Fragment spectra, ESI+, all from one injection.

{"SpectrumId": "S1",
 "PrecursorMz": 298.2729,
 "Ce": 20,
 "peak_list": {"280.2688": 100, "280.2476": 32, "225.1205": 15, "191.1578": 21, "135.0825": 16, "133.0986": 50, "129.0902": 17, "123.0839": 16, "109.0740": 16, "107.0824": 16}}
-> Best ion formula, uncertain: C18H36NO2+. Some main peaks are unassigned, so the spectrum may be mixed. Elutes at 81 s.

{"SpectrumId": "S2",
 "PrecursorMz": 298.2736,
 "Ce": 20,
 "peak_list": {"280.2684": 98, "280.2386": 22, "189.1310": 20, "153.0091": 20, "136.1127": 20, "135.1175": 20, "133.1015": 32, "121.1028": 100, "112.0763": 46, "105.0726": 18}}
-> The ion is C18H36NO2+. Some main peaks are unassigned, so the spectrum may be mixed. Elutes at 82 s.

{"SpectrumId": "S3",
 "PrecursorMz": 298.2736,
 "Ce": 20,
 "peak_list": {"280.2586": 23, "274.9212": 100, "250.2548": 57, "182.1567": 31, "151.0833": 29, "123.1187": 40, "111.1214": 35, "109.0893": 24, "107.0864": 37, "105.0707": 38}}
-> Best ion formula, uncertain: C18H36NO2+. Some main peaks are unassigned, so the spectrum may be mixed. Elutes at 82 s.

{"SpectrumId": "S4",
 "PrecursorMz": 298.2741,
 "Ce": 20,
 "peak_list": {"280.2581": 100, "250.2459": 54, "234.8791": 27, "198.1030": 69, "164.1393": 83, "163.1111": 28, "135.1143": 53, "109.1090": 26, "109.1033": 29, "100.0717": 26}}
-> The ion is C18H36NO2+. A better scan would help confirm this. Some main peaks are unassigned, so the spectrum may be mixed. Elutes at 82 s.

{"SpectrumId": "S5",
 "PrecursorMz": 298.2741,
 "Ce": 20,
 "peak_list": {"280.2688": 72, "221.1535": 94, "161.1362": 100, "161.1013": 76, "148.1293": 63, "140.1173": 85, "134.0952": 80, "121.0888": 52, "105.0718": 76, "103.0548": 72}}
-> Best ion formula, uncertain: C18H36NO2+. A better scan would help confirm this. Some main peaks are unassigned, so the spectrum may be mixed. Elutes at 83 s.

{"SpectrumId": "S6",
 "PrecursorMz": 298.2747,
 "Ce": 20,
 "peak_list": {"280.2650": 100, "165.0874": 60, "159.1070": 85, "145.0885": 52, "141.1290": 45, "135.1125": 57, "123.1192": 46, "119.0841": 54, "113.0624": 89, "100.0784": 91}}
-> The ion is C18H36NO2+. A better scan would help confirm this. Some main peaks are unassigned, so the spectrum may be mixed. Elutes at 83 s.

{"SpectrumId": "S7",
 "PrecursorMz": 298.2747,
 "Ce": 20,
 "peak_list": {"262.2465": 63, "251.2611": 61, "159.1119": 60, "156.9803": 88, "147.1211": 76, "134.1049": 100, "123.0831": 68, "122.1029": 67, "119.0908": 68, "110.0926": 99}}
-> Best ion formula, uncertain: C18H36NO2+. A better scan would help confirm this. Some main peaks are unassigned, so the spectrum may be mixed. Elutes at 83 s.

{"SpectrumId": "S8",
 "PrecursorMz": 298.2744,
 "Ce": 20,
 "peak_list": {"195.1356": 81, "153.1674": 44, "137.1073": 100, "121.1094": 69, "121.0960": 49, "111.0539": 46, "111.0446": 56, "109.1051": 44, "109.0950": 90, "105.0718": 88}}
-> The ion is C18H36NO2+. A better scan would help confirm this. Some main peaks are unassigned, so the spectrum may be mixed. Elutes at 83 s.

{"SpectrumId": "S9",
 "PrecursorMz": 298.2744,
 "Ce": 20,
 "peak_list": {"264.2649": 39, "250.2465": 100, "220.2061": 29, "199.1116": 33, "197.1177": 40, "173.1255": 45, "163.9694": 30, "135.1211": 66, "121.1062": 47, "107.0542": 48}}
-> The ion is C18H36NO2+. A better scan would help confirm this. Some main peaks are unassigned, so the spectrum may be mixed. Elutes at 84 s.

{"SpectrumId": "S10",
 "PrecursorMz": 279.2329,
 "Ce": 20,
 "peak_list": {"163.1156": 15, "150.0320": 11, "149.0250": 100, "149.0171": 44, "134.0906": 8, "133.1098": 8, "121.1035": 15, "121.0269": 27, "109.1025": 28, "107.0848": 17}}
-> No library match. No formula scored well. Low-mass fragments fit 107.0848 C8H11+. Elutes at 89 s.

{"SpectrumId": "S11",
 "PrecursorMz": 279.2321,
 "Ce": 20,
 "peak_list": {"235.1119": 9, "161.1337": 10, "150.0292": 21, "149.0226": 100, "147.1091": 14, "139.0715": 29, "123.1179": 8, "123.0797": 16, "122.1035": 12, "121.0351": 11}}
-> Best ion formula, uncertain: C18H31O2+. A better scan would help confirm this. Some main peaks are unassigned, so the spectrum may be mixed. Elutes at 90 s.

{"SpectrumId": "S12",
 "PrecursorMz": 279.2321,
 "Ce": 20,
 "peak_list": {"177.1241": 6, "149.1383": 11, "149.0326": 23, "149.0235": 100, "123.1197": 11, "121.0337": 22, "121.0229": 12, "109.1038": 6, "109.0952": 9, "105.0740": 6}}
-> Best ion formula, uncertain: C18H31O2+. A better scan would help confirm this. Some main peaks are unassigned, so the spectrum may be mixed. Elutes at 90 s.

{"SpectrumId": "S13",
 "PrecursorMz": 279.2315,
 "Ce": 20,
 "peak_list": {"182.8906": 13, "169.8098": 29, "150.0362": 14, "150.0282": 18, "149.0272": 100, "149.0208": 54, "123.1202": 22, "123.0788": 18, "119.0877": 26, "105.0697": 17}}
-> Best ion formula, uncertain: C18H31O2+. A better scan would help confirm this. Some main peaks are unassigned, so the spectrum may be mixed. Elutes at 90 s.

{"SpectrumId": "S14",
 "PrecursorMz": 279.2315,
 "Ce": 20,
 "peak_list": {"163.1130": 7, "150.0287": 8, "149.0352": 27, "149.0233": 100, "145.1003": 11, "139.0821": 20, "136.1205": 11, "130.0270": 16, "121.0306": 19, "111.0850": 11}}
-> Best ion formula, uncertain: C18H31O2+. A better scan would help confirm this. Some main peaks are unassigned, so the spectrum may be mixed. Elutes at 91 s.

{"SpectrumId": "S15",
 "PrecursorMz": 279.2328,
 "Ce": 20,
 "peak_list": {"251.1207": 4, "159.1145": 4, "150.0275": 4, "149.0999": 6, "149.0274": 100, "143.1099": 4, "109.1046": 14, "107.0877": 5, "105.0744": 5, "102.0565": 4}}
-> Best ion formula, uncertain: C18H31O2+. A better scan would help confirm this. Some main peaks are unassigned, so the spectrum may be mixed. Elutes at 92 s.

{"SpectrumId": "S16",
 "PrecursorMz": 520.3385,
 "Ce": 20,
 "peak_list": {"520.3434": [4, "C26H51NO7P+ precursor"], "459.2678": 5, "406.1597": 1, "187.0715": 5, "185.0793": 6, "184.0736": [100, "C5H15NO4P+"], "152.8491": 4, "126.0031": 1, "125.0007": [5, "C2H6O4P+"], "114.0970": 2}}
-> Likely the lipid LPC 18:2 (C26H50NO7P, [M+H]+). A better scan would help confirm this. Confidence 0.71. Elutes at 94 s.

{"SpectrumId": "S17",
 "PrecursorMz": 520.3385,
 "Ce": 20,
 "peak_list": {"186.0700": 2, "185.0877": 2, "185.0764": 9, "184.0735": [100, "C5H15NO4P+"], "184.0355": 5, "166.0571": 2, "125.0027": 10}}
-> Likely the lipid LPC 18:2 (C26H50NO7P, [M+H]+). Confidence 0.83. Elutes at 94 s.

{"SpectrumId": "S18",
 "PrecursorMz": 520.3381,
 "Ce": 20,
 "peak_list": {"502.3287": 2, "338.9195": 2, "185.8466": 4, "185.0862": 2, "185.0775": 1, "184.1096": 1, "184.0746": [100, "C12H10NO+"], "125.0054": 5, "124.9965": 2}}
-> Likely the lipid LPC 18:2 (C26H50NO7P, [M+H]+). Confidence 0.83. Elutes at 95 s.

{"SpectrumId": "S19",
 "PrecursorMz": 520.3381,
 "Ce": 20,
 "peak_list": {"520.3383": [4, "C26H51NO7P+ precursor"], "502.3164": 1, "185.0766": 4, "184.0744": [100, "C5H15NO4P+"], "166.0592": 2, "125.0021": 4, "124.9926": 1, "124.9599": 1, "104.1135": 2, "101.0739": 2}}
-> Likely the lipid LPC 18:2 (C26H50NO7P, [M+H]+). Confidence 0.83. Elutes at 95 s.

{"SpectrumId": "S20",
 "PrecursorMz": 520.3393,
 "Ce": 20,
 "peak_list": {"186.0779": 2, "185.0745": 4, "185.0635": 5, "185.0322": 2, "184.0744": [100, "C5H15NO4P+"], "184.0124": 2, "166.0623": 3, "124.9996": [8, "C2H6O4P+"]}}
-> Likely the lipid LPC 18:2 (C26H50NO7P, [M+H]+). Confidence 0.83. Elutes at 95 s.

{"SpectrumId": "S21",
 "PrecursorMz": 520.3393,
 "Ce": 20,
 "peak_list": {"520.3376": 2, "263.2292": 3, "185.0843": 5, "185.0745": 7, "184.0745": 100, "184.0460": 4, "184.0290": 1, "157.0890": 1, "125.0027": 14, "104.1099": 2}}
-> Likely the lipid LPC 18:2 (C26H50NO7P, [M+H]+). Confidence 0.83. Elutes at 95 s.

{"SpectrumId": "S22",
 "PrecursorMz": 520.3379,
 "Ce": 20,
 "peak_list": {"520.3357": [2, "C26H51NO7P+ precursor"], "502.3312": 3, "337.0611": 2, "185.0845": 1, "185.0731": 2, "184.0743": [100, "C5H15NO4P+"], "184.0436": 1, "166.0663": 1, "125.0023": 7, "104.1085": 2}}
-> Ion C26H51NO7P+, likely [M+H]+ of C26H50NO7P; structure open. Class: Glycerophospholipids. Confidence 0.97. Elutes at 96 s.

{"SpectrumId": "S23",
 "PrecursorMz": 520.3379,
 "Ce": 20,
 "peak_list": {"502.3298": 1, "186.0857": 1, "185.0839": 2, "185.0752": 1, "184.0751": [100, "C12H10NO+"], "169.9937": 6, "161.1385": 1, "125.0107": 2, "125.0026": 7, "105.1068": 1}}
-> Likely the lipid LPC 18:2 (C26H50NO7P, [M+H]+). Confidence 0.83. Elutes at 96 s.

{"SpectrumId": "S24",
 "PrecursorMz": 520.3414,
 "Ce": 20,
 "peak_list": {"360.7165": 3, "186.0812": 3, "185.0816": [11, "C9H13O4+"], "184.0752": [100, "C12H10NO+"], "125.0042": 6, "124.9986": 2, "104.1080": 3}}
-> Likely the lipid LPC 18:2 (C26H50NO7P, [M+H]+). Confidence 0.83. Elutes at 96 s.

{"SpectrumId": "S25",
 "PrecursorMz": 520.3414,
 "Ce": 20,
 "peak_list": {"503.3222": 1, "185.0821": 3, "185.0729": 2, "184.0738": [100, "C5H15NO4P+"], "184.0532": 1, "125.0037": 7}}
-> Likely the lipid LPC 18:2 (C26H50NO7P, [M+H]+). Confidence 0.84. Elutes at 96 s.

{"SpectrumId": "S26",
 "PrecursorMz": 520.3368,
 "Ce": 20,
 "peak_list": {"520.3423": [3, "C26H51NO7P+ precursor"], "502.3309": 2, "372.0844": 2, "186.1007": 1, "185.0812": [9, "C9H13O4+"], "185.0722": 4, "184.1455": 1, "184.0746": [100, "C12H10NO+"], "124.9988": [6, "C2H6O4P+"], "122.1636": 1}}
-> Likely the lipid LPC 18:2 (C26H50NO7P, [M+H]+). Confidence 0.83. Elutes at 97 s.

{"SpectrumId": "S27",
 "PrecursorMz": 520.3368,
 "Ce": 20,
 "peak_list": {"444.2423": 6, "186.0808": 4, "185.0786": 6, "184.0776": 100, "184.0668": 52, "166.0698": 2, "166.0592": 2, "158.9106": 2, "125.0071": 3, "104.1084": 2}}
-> The ion is C26H51NO7P+. A better scan would help confirm this. Some main peaks are unassigned, so the spectrum may be mixed. Elutes at 97 s.

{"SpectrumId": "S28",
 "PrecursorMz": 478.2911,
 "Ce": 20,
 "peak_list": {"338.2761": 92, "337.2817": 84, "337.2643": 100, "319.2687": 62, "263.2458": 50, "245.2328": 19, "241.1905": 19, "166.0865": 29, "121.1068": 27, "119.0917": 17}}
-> The ion is C23H45NO7P+. A better scan would help confirm this. Elutes at 105 s.

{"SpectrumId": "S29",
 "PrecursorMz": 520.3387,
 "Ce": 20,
 "peak_list": {"520.3397": [10, "C26H51NO7P+ precursor"], "502.3272": [9, "C26H49NO6P+ loss of H2O"], "424.8478": 3, "337.2793": 4, "185.0717": 4, "184.0737": [100, "C5H15NO4P+"], "184.0660": 36, "125.0062": 7, "124.9970": 6, "104.1091": 47}}
-> Ion C26H51NO7P+, likely [M+H]+ of C26H50NO7P; structure open. Class: Glycerophospholipids. A better scan would help confirm this. Confidence 0.91. Elutes at 106 s.

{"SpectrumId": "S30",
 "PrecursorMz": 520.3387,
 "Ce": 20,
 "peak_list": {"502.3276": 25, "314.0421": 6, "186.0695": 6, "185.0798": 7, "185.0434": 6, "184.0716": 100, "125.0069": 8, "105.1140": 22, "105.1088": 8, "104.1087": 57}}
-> The ion is C26H51NO7P+. A better scan would help confirm this. Elutes at 106 s.

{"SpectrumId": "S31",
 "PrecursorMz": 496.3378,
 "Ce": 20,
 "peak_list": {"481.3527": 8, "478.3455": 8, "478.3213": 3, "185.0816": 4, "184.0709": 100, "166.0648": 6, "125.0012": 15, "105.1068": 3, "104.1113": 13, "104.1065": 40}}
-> The ion is C24H51NO7P+. A better scan would help confirm this. Elutes at 112 s.

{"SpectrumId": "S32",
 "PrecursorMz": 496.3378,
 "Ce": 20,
 "peak_list": {"478.3200": 7, "283.0796": 2, "258.1065": 5, "184.0754": [100, "C12H10NO+"], "167.0699": 3, "126.0051": 5, "125.0009": 8, "124.9927": 13, "105.1107": 4, "104.1074": [54, "C5H14NO+"]}}
-> The ion is C24H51NO7P+. A better scan would help confirm this. Confidence 0.98. Elutes at 112 s.

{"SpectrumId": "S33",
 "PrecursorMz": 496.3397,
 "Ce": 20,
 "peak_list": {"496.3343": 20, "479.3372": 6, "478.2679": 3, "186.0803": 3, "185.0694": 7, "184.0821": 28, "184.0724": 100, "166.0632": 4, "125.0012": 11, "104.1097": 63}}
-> The ion is C24H51NO7P+. Elutes at 113 s.

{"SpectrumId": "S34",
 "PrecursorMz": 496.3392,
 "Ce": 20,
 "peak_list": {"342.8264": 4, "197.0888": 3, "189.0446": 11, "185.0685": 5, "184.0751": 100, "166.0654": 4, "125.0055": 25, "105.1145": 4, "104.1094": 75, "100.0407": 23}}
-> The ion is C24H51NO7P+. Elutes at 116 s.

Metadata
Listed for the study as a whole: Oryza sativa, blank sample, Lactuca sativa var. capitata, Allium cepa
Instrument: Waters Xevo G2 Q-Tof
Run details: tissue: seed; organism: Fagopyrum esculentum; cultivar: Shinsyu oosoba
Data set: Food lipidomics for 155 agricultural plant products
